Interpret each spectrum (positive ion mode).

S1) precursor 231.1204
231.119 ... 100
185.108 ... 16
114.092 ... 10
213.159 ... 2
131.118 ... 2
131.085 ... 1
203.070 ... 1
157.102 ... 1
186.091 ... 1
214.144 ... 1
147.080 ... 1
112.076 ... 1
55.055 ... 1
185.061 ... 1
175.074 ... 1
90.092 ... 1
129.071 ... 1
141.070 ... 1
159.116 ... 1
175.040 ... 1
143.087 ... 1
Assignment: Composition C9H20NaO5+; not identified further. Another ion of the same compound would help confirm this. It comes off at 109 s.

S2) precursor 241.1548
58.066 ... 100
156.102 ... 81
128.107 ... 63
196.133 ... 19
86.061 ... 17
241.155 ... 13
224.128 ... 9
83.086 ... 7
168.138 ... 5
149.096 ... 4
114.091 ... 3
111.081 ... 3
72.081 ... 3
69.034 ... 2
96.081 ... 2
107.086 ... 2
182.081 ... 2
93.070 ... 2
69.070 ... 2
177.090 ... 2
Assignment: Likely formula C12H20N2O3 ([M+H]+, ion C12H21N2O3+). Confidence 0.77. It comes off at 110 s.
Peaks: m/z 58.066 C3H8N+; m/z 83.086 C6H11+; m/z 86.061 C4H8NO+; m/z 128.107 C7H14NO+; m/z 149.096 C10H13O+; m/z 156.102 C8H14NO2+; m/z 168.138 C10H18NO+; m/z 196.133 C11H18NO2+; m/z 224.128 C12H18NO3+; m/z 241.155 C12H21N2O3+ (precursor)

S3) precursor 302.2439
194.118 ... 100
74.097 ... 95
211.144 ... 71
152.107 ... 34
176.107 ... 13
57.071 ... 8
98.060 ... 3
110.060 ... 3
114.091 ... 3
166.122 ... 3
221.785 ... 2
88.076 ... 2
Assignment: Best ion formula, uncertain: C15H32N3O3+. Another ion of the same compound would help confirm this. Some main peaks are unassigned, so the spectrum may be mixed. It comes off at 110 s.

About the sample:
Source given for the study: environmental samples
Instrument: Q Exactive
Preparation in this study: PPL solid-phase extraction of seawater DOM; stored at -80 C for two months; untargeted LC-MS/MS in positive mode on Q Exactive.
This injection: method: LC-MS/MS positive mode, Q Exactive; material: seawater dissolved organic matter (PPL extract); setting: CTD cast seawater
Project: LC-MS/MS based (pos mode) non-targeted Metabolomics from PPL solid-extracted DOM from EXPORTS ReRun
